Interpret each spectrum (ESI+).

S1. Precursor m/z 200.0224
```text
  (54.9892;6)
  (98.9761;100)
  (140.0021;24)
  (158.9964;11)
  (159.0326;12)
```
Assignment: Probably not a sample metabolite as such: calcium adduct ion, CaC6H10NO4+. (p = 0.80). It comes off at 157 s.

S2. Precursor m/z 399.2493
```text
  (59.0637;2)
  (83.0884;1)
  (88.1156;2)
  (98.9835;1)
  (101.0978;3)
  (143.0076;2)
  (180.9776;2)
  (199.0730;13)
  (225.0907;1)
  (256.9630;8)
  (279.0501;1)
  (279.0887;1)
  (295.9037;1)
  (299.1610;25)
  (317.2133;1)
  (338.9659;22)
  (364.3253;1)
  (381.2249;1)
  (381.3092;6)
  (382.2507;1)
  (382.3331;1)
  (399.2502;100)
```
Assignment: Likely Tri(butoxyethyl)phosphate, CCCCOCCOP(=O)(OCCOCCCC)OCCOCCCC or a close isomer (C18H39O7P, [M+H]+). It comes off at 137 s.

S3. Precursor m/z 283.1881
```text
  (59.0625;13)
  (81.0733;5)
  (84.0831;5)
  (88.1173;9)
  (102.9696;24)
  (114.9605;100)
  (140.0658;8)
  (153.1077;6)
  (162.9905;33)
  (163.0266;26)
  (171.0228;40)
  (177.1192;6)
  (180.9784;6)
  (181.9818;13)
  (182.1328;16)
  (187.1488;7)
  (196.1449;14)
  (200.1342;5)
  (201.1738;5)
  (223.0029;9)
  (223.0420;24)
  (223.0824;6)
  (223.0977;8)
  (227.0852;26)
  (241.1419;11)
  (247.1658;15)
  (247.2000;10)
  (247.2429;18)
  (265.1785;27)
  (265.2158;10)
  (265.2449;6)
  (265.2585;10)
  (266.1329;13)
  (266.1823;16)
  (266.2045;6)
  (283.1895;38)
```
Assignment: Losses from the precursor: H2O to 265.1785, C3H6 to 241.1419. It comes off at 137 s.

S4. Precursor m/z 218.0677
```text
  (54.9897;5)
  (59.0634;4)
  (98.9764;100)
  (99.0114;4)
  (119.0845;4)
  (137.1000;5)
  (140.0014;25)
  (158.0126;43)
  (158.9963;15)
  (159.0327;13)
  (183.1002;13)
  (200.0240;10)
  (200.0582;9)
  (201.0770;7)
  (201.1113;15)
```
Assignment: Probably not a sample metabolite as such: calcium adduct ion, CaC7H16NO4+. (p = 0.62). It comes off at 139 s.

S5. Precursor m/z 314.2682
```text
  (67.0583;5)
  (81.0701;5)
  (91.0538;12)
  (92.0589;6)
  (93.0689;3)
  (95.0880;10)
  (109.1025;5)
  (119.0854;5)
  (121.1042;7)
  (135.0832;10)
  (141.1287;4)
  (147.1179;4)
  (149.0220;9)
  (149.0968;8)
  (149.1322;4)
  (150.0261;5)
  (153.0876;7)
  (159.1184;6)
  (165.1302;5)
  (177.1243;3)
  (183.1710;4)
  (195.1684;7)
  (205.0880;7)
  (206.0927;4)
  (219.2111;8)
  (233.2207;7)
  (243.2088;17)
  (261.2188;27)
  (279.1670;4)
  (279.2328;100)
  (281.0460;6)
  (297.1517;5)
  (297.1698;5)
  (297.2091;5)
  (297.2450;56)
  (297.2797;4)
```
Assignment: Ion formula probably C18H36NO3+. Another ion of the same compound would help confirm this. (p = 0.78). It comes off at 150 s.
Peaks: 279.2328 = C18H31O2+ (H2O + NH3 lost); 219.2111 = C16H27+ (C2H9NO3 lost); 149.1322 = C11H17+; 149.0968 = C10H13O+; 119.0854 = C9H11+; 91.0538 = C7H7+; 81.0701 = C6H9+

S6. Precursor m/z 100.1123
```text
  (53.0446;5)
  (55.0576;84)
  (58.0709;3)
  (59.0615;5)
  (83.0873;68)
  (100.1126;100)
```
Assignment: Ion formula probably C6H14N+. This scan alone may not settle the call. It comes off at 146 s.

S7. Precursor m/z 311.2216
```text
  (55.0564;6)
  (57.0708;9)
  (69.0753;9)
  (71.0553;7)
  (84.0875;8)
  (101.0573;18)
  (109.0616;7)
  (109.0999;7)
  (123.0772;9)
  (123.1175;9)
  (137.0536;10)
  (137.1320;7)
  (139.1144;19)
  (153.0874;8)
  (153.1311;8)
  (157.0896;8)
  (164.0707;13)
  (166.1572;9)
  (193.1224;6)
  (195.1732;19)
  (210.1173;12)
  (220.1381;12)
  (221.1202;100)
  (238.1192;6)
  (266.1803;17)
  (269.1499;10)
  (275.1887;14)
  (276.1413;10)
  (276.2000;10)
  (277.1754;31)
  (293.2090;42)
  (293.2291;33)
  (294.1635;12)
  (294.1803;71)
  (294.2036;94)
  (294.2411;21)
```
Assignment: Small ions: 137.1320 C10H17+, 123.1175 C9H15+. It comes off at 145 s.

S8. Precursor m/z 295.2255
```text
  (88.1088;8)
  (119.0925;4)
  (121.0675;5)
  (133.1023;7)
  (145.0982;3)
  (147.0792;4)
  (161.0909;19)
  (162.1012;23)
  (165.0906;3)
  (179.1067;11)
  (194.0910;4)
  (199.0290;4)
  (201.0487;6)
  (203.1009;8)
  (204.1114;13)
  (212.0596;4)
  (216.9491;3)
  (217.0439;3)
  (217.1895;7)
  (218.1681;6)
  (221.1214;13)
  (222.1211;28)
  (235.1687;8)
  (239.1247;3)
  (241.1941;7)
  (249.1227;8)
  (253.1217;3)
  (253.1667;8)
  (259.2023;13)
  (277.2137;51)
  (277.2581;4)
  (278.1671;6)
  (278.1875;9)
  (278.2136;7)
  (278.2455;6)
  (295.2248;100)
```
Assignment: Ion formula probably C18H31O3+. This scan alone may not settle the call. It comes off at 142 s.

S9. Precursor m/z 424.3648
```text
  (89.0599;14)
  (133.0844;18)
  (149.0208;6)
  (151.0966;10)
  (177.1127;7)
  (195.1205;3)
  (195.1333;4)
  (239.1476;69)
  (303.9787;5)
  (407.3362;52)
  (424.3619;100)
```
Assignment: Tentatively Laureth-5, CCCCCCCCCCCCOCCOCCOCCOCCOCCO or a related isomer (C22H46O6, [M+NH4]+). Class: Organooxygen compounds. (p = 0.66). It comes off at 151 s.
Peaks: 424.3619 = C22H50NO6+ precursor; 407.3362 = C22H47O6+ (NH3 lost); 239.1476 = C10H23O6+; 151.0966 = C6H15O4+
Candidates for C22H46O6 [M+NH4]+, with the chance of each: Laureth-5, CCCCCCCCCCCCOCCOCCOCCOCCOCCO 0.66; CCCCCCC(C)CCCCOCCOCCOCCOCCOCCO 0.05; CCCCCCCCCC(C)COCCOCCOCCOCCOCCO 0.04; CCCCCCCCCCC(C)OCCOCCOCCOCCOCCO 0.04; not listed 0.21

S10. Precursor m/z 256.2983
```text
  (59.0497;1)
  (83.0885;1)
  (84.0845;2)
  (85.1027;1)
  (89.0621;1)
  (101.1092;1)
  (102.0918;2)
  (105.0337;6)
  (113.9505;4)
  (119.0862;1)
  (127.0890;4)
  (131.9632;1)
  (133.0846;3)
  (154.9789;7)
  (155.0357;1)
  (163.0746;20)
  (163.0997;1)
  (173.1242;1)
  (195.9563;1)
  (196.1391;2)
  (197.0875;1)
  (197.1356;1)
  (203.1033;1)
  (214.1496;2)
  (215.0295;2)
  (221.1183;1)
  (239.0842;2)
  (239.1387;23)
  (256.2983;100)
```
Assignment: Not annotated. It comes off at 150 s.

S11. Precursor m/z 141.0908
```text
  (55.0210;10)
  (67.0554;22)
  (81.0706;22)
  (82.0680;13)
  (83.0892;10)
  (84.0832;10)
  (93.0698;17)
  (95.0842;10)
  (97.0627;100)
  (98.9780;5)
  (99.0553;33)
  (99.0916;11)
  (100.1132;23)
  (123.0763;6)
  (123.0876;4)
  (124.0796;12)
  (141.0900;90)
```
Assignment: The ion is C8H13O2+. It comes off at 149 s.

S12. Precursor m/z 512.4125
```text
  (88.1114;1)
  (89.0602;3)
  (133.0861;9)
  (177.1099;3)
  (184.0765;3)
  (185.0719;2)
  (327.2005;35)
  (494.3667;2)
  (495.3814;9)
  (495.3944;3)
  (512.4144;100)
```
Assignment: Small ions: 133.0861 C6H13O3+, 89.0602 C4H9O2+. It comes off at 140 s.

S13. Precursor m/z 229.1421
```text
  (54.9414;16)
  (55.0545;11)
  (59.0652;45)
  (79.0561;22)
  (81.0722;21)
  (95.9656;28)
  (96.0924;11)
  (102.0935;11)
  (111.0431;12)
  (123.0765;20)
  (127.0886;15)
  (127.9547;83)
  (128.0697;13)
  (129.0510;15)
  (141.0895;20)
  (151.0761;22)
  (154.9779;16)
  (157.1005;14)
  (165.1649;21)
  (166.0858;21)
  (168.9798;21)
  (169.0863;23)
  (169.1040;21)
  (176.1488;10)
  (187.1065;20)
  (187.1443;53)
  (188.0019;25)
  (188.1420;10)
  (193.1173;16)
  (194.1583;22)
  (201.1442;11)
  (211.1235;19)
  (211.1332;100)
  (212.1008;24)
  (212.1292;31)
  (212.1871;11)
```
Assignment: Small ions: 169.0863 C9H13O3+, 55.0545 C4H7+. It comes off at 139 s.

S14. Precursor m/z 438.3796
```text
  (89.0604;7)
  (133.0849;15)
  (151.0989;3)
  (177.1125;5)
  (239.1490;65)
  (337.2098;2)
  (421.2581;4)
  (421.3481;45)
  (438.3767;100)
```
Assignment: Ion C23H52NO6+, likely [M+NH4]+ of C23H48O6; structure open. This scan alone may not settle the call. (p = 0.84). It comes off at 143 s.
Peaks: 438.3767 = C23H52NO6+ precursor; 239.1490 = C10H23O6+
Candidates for C23H48O6 [M+NH4]+, with the chance of each: 2-[2-[2-[2-(2-tridecoxyethoxy)ethoxy]ethoxy]ethoxy]ethanol, CCCCCCCCCCCCCOCCOCCOCCOCCOCCO 0.33; not listed 0.67

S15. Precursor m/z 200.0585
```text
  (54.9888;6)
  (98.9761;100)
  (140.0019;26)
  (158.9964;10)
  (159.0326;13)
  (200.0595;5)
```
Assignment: Probably not a sample metabolite as such: calcium adduct ion, CaC7H14NO3+. (p = 0.58). It comes off at 148 s.

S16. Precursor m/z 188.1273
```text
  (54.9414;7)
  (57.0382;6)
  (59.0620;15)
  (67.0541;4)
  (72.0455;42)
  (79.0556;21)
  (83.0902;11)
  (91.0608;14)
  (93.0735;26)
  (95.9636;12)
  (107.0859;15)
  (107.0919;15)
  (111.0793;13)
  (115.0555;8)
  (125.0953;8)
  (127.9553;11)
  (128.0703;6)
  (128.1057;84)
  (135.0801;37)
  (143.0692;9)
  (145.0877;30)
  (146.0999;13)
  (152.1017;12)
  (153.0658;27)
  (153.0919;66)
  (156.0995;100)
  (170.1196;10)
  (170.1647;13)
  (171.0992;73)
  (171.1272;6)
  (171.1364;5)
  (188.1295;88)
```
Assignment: Losses from the precursor: C2H4O2 to 128.1057. It comes off at 149 s.

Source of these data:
Run type: standard
Material: standard lipid mix
Dataset: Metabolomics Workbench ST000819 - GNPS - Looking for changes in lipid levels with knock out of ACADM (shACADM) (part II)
